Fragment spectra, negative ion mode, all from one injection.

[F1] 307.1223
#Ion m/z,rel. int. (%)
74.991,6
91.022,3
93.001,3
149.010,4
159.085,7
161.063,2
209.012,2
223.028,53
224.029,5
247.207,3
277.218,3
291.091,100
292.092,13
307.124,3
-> Formula candidates: C13H23O6S- (54% of fragment height); C16H20ClN2O2- (45% of fragment height). If right, neutral C13H24O6S, [M-H]-. Assuming C13H23O6S-: fragment formulas: 291.091 C12H19O6S-, 223.028 C7H11O6S-, 159.085 C8H15OS-, 74.991 C2H3OS-. Collision energy 27.5.

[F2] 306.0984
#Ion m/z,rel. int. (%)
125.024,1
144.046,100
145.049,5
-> C15H16NO6-; most likely C15H17NO6 as [M-H]-. No structure assigned. Estimated probability 0.89. Collision energy 27.5.
Peaks:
- m/z 144.046 C9H6NO-

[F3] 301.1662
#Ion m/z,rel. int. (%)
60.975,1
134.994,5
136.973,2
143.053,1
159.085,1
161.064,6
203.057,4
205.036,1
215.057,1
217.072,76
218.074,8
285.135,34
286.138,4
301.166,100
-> Formula candidates: C15H25O6- (61% of fragment height). If right, neutral C15H26O6, [M-H]-. Assuming C15H25O6-: main product ions: 285.135 C14H21O6-, 217.072 C9H13O6-, 203.057 C8H11O6-, 134.994 C3H3O6-. Collision energy 27.5.

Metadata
Source given for the study: Laurus nobilis
Acquired on: Q Exactive
Dataset: Reference metabolome of Laurus nobilis, several tissues, redundant spectra removed
